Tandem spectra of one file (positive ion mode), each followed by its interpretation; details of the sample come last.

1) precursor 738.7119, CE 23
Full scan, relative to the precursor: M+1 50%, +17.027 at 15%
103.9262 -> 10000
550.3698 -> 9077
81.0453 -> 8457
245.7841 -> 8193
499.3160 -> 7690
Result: Tentative composition C50H92NO2+. This scan alone may not settle the call. Much of the strong signal is not assigned to this ion. Observed at 740 s.

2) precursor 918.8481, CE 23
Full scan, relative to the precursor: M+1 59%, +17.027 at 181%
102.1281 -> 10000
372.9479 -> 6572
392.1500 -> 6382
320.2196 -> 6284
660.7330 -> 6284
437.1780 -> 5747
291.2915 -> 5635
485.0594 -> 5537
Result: Ion formula C58H112NO6+; adduct and structure open. Observed at 740 s.

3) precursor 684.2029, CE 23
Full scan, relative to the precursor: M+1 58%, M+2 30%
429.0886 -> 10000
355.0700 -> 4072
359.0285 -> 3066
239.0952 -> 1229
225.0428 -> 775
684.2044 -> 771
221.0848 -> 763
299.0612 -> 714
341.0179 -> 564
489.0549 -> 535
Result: Reads as siloxane background ion. Confidence 0.95. Observed at 735 s.

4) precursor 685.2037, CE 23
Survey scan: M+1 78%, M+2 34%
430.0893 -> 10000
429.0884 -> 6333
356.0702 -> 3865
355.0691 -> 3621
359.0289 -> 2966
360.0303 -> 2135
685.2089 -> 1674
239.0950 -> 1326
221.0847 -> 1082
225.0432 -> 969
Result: Reads as siloxane background ion. Confidence 0.95. Observed at 724 s.

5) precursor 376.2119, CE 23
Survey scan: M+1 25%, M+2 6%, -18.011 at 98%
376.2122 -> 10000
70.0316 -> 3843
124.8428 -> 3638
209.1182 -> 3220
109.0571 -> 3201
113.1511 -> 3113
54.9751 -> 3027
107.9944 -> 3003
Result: Tentative composition C21H30NO5+. This scan alone may not settle the call. Much of the strong signal is not assigned to this ion. Observed at 735 s.

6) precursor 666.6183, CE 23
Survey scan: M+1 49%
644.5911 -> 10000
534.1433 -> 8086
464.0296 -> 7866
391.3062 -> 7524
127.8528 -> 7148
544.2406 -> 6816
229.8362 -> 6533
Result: Ion formula C45H80NO2+; adduct and structure open. Another ion of the same compound would help confirm this. Much of the strong signal is not assigned to this ion. Observed at 720 s.

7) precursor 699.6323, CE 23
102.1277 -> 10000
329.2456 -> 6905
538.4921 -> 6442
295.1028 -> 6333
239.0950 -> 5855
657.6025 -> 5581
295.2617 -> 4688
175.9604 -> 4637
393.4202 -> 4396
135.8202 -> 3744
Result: Tentative composition C42H84NO6+. What was isolated is the M+1 isotope of that ion. The spectrum may be mixed. Observed at 733 s.

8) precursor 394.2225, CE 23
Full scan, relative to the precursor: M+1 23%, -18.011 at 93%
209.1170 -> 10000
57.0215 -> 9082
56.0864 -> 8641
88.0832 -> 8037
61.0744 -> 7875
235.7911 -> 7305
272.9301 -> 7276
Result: Tentative composition C21H32NO6+. Observed at 729 s.

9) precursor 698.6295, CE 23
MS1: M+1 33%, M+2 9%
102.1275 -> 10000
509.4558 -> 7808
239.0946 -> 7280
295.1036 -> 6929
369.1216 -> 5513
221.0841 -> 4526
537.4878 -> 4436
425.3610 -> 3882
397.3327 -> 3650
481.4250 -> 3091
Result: Ion formula C42H84NO6+; adduct and structure open. Observed at 742 s.

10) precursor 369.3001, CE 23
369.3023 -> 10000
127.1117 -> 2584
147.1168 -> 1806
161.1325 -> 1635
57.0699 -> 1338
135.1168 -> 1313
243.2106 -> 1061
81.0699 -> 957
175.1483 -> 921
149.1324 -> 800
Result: Tentative composition C22H41O4+. The spectrum may be mixed. Observed at 722 s.
Peak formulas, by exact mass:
  m/z 57.0699 C4H9+
  m/z 81.0699 C6H9+
  m/z 127.1117 C8H15O+
  m/z 135.1168 C10H15+
  m/z 147.1168 C11H15+
  m/z 149.1324 C11H17+
  m/z 161.1325 C12H17+
  m/z 175.1483 C13H19+
  m/z 369.3023 C22H41O4+ (precursor)

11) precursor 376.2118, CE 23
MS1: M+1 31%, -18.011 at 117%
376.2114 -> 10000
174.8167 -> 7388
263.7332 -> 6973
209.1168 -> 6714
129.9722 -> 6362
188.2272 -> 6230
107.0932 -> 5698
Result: Tentative composition C21H30NO5+. This scan alone may not settle the call. Much of the strong signal is not assigned to this ion. Observed at 724 s.

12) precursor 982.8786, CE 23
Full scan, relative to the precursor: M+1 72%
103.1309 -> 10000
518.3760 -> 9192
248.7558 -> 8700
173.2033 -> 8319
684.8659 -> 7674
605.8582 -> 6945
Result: Tentative composition C63H116NO6+. Observed at 723 s.

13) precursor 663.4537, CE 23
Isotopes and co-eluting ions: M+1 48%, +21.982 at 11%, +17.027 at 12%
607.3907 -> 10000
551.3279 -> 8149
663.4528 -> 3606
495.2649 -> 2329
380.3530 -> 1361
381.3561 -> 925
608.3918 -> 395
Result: [M+H]+ of C42H63O4P, probably Tris(2,4-di-tert-butylphenyl)phosphate, CC(C)(C)c1ccc(OP(=O)(Oc2ccc(C(C)(C)C)cc2C(C)(C)C)Oc2ccc(C(C)(C)C)cc2C(C)(C)C)c(C(C)(C)C)c1. Confidence 0.78. Observed at 729 s.
Chance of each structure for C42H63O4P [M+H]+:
  Tris(2,4-di-tert-butylphenyl)phosphate, CC(C)(C)c1ccc(OP(=O)(Oc2ccc(C(C)(C)C)cc2C(C)(C)C)Oc2ccc(C(C)(C)C)cc2C(C)(C)C)c(C(C)(C)C)c1: 0.78
  none of these: 0.22
Peak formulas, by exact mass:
  m/z 495.2649 C30H40O4P+
  m/z 551.3279 C34H48O4P+
  m/z 607.3907 C38H56O4P+ loss of C4H8
  m/z 663.4528 C42H64O4P+ (precursor)

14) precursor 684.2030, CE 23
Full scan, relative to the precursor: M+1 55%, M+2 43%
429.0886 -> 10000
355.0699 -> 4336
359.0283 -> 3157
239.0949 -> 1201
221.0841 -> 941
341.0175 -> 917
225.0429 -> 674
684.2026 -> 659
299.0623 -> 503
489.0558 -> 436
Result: Reads as siloxane background ion. Confidence 0.95. Observed at 723 s.

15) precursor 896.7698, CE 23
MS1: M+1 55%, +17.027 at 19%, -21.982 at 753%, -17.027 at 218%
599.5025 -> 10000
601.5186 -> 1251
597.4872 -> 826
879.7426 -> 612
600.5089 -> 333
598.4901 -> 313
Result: Tentative composition C57H102NO6+. Observed at 729 s.
Peak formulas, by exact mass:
  m/z 597.4872 C39H65O4+
  m/z 599.5025 C39H67O4+
  m/z 601.5186 C39H69O4+
  m/z 879.7426 C57H99O6+ loss of NH3

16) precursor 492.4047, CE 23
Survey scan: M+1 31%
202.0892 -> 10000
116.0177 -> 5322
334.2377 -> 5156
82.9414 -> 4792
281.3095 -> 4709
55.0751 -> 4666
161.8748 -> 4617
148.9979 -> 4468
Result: Tentative composition C30H54NO4+. This scan alone may not settle the call. Much of the strong signal is not assigned to this ion. Observed at 730 s.

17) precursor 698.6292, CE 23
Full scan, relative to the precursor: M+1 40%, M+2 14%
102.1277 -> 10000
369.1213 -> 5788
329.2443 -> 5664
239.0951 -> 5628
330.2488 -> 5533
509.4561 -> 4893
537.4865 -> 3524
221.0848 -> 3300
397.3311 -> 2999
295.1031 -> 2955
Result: Ion formula C42H84NO6+; adduct and structure open. Observed at 731 s.

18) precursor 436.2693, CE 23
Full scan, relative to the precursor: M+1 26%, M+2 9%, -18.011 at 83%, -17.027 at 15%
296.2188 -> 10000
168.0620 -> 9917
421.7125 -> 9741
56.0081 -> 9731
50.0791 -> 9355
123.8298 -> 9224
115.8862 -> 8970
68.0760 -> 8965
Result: Tentative composition C24H38NO6+. Much of the strong signal is not assigned to this ion. Observed at 738 s.

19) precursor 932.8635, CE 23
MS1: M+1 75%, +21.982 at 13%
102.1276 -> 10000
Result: Tentative composition C59H114NO6+. Confidence 0.74. Observed at 724 s.

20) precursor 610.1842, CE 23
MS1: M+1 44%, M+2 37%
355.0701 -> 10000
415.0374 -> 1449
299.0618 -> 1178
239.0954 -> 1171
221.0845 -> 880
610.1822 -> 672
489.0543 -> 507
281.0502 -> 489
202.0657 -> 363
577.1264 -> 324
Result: Reads as siloxane background ion. Confidence 0.95. Observed at 725 s.

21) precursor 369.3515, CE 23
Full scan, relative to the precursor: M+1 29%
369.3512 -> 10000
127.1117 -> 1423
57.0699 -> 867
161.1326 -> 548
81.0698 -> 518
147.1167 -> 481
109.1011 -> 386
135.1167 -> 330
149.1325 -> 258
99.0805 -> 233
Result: Ion formula C27H45+; adduct and structure open. Confidence 1.00. Observed at 726 s.
Peak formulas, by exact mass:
  m/z 57.0699 C4H9+
  m/z 81.0698 C6H9+
  m/z 109.1011 C8H13+
  m/z 135.1167 C10H15+
  m/z 147.1167 C11H15+
  m/z 149.1325 C11H17+
  m/z 161.1326 C12H17+
  m/z 369.3512 C27H45+ (precursor)

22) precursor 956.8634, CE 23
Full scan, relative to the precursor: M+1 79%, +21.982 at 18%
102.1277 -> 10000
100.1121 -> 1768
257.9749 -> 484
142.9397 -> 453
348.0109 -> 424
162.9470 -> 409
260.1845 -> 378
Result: Tentative composition C61H114NO6+. Class: Glycerolipids. Confidence 0.80. Observed at 723 s.

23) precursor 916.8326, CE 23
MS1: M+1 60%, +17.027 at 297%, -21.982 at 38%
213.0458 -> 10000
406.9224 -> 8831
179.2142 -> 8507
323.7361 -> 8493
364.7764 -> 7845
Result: Tentative composition C58H110NO6+. Much of the strong signal is not assigned to this ion. Observed at 721 s.

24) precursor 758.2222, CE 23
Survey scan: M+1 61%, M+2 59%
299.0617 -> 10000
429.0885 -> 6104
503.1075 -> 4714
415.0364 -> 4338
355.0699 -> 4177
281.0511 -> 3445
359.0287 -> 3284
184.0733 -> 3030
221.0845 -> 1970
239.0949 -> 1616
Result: Not annotated. Observed at 732 s.

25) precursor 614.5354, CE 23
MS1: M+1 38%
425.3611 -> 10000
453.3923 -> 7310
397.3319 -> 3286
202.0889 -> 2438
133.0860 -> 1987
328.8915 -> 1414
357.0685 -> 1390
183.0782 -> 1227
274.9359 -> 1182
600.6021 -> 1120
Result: Likely formula C36H68O6 ([M+NH4]+, ion C36H72NO6+). Observed at 730 s.

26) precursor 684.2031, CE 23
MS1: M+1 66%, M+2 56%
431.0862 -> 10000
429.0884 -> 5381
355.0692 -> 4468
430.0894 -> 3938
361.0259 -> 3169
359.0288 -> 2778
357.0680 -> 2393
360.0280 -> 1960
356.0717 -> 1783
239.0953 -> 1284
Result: Reads as siloxane background ion. This scan alone may not settle the call. Confidence 0.93. Observed at 725 s.

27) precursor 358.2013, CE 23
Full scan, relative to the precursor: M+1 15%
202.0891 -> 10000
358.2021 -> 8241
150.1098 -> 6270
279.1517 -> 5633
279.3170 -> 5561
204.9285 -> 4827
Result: Ion formula C21H28NO4+; adduct and structure open. This scan alone may not settle the call. Observed at 732 s.

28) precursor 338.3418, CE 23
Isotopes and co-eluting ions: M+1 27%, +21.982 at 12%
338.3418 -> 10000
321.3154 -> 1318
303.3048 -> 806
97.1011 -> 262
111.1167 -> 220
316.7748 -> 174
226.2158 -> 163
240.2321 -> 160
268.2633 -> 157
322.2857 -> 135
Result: Tentatively the lipid FA 22:1 amide (C22H43NO, [M+H]+). Confidence 0.68. Observed at 722 s.
Peak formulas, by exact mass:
  m/z 97.1011 C7H13+
  m/z 111.1167 C8H15+
  m/z 226.2158 C14H28NO+
  m/z 240.2321 C15H30NO+ loss of C7H14
  m/z 268.2633 C17H34NO+ loss of C5H10
  m/z 303.3048 C22H39+ loss of H2O + NH3
  m/z 321.3154 C22H41O+ loss of NH3
  m/z 338.3418 C22H44NO+ (precursor)

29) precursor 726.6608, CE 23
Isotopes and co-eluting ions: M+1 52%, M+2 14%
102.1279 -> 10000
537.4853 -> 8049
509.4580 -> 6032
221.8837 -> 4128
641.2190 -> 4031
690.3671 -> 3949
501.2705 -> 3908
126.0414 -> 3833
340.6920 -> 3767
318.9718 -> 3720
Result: Tentative composition C44H88NO6+. Observed at 725 s.

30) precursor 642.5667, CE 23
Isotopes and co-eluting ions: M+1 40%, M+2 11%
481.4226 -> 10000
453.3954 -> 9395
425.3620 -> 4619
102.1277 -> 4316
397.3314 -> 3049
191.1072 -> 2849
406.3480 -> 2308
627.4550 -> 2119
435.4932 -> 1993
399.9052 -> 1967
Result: Ion formula C38H76NO6+; adduct and structure open. Observed at 721 s.

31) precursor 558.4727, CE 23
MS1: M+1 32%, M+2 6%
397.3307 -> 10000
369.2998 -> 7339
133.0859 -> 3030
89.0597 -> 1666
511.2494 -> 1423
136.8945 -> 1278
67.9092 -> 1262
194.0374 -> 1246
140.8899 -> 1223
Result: Tentative composition C32H64NO6+. Observed at 731 s.
Peak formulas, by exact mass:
  m/z 369.2998 C22H41O4+
  m/z 397.3307 C24H45O4+

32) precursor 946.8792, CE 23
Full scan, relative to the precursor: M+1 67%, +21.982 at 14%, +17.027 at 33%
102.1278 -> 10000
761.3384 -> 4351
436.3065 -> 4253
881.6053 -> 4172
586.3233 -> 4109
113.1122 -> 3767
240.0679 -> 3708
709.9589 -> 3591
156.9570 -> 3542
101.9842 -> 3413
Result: Tentative composition C60H116NO6+. Much of the strong signal is not assigned to this ion. Observed at 738 s.

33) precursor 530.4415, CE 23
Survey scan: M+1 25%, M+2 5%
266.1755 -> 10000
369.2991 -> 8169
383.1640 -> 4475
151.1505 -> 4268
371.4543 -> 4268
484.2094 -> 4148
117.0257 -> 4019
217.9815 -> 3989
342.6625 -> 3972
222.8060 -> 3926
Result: Tentative composition C30H60NO6+. Much of the strong signal is not assigned to this ion. Observed at 738 s.

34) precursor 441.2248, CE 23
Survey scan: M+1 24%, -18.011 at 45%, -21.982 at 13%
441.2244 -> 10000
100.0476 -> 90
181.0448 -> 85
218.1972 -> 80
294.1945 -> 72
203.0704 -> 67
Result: Tentative composition C24H34NaO6+. Observed at 723 s.

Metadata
Organism: Homo sapiens
Mass spectrometer: Thermo Orbitrap Exploris 240
Run details: material: cultured fibroblast cells; time: 48 hours post infection; strain: HFF-hTERT fibroblasts; treatment: mock infection; sample source: Primary human fibroblast cells (HFF)
Data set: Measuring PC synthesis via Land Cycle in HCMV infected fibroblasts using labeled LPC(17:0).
